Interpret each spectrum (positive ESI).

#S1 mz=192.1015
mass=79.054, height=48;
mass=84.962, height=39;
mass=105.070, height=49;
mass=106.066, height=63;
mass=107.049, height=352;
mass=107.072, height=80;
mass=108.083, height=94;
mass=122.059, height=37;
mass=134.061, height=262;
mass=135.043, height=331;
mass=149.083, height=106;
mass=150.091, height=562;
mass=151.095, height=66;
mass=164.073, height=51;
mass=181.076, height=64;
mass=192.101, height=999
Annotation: Losses from the precursor: C2H2O to 150.091. By mass alone: 107.049 C7H7O+, 105.070 C8H9+, 79.054 C6H7+. Observed at 2.8 min.

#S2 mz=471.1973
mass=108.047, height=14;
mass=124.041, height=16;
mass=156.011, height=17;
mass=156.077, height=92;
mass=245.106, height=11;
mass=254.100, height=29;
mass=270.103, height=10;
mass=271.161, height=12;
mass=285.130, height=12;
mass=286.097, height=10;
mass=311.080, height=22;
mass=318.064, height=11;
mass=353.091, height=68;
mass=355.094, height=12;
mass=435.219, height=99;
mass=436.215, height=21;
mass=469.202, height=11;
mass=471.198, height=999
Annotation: By mass alone: 156.077 C6H10N3O2+. Observed at 3.7 min.

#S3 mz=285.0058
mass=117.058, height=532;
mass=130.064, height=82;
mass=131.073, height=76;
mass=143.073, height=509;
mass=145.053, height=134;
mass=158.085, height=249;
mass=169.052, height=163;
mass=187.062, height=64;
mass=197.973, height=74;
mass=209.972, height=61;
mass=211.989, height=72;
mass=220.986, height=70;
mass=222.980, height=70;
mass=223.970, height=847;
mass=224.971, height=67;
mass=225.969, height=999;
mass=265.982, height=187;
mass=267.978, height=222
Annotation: Likely metal adduct ion. (p = 0.60). Observed at 3.5 min.

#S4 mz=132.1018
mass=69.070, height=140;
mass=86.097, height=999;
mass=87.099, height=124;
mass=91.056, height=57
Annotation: Likely Isoleucine, CCC(C)C(N)C(=O)O or a close isomer (C6H13NO2, [M+H]+). Class: Carboxylic acids and derivatives. A better scan would help confirm this. (p = 0.78). Observed at 0.3 min.
Possible structures for C6H13NO2 [M+H]+ (probability): Isoleucine, CCC(C)C(N)C(=O)O 0.78; not listed 0.22
Peak formulas, by exact mass: 69.070 = C5H9+ (loss of CH5NO2); 86.097 = C5H12N+ (loss of CH2O2)

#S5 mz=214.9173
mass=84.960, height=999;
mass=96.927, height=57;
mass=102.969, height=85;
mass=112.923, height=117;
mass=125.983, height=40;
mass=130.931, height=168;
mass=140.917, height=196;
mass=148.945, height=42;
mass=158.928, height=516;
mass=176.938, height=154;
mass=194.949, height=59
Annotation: Likely inorganic or metal-containing ion. (p = 0.80). Observed at 0.2 min.

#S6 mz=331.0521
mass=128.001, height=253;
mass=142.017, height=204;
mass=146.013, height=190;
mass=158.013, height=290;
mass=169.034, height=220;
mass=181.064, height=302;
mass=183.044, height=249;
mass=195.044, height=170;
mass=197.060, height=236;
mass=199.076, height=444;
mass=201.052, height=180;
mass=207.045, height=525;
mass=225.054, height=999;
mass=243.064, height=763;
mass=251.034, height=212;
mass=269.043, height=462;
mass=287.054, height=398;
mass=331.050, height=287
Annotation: Likely calcium adduct ion: CaC12H19O6S+. (p = 0.72). Observed at 0.3 min.

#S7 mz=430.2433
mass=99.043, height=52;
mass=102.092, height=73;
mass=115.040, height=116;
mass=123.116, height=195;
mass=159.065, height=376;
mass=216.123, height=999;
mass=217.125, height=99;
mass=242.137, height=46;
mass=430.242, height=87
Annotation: [M+H]+ of C21H35NO8, probably COC(=O)CCC(=O)OCCN1C(C)(C)CC(OC(=O)CCC(=O)OC)CC1(C)C. Class: Carboxylic acids and derivatives. (p = 0.78). Observed at 3.9 min.
Possible structures for C21H35NO8 [M+H]+ (probability): COC(=O)CCC(=O)OCCN1C(C)(C)CC(OC(=O)CCC(=O)OC)CC1(C)C 0.78; not listed 0.22
Peak formulas, by exact mass: 99.043 = C5H7O2+; 102.092 = C5H12NO+; 115.040 = C5H7O3+ from *C(=O)CCC(=O)OC; 123.116 = C9H15+; 159.065 = C7H11O4+ from *CCOC(=O)CCC(=O)OC; 216.123 = C10H18NO4+; 430.242 = C21H36NO8+ precursor

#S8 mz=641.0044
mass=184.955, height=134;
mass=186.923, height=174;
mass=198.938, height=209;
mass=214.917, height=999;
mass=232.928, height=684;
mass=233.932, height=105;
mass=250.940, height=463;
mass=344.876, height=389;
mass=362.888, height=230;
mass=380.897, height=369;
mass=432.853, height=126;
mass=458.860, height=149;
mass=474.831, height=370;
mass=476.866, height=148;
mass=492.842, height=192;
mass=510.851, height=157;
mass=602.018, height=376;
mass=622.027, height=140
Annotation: Likely inorganic or metal-containing ion. (p = 0.80). Observed at 0.2 min.

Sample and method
Source: Homo sapiens
Instrument: maXis
Study design: Untargeted metabolomics of human fecal and plasma samples, a subset of two larger datasets, matched between the two sample types.
Preparation in this study: C18 reversed-phase UPLC coupled to a Bruker Daltonics maXis Impact QTOF mass spectrometer for untargeted metabolomics.
Method: C18 RP-UPLC, Bruker maXis Impact
Data set: ONR Fecal match - ONR Plasma match
Repository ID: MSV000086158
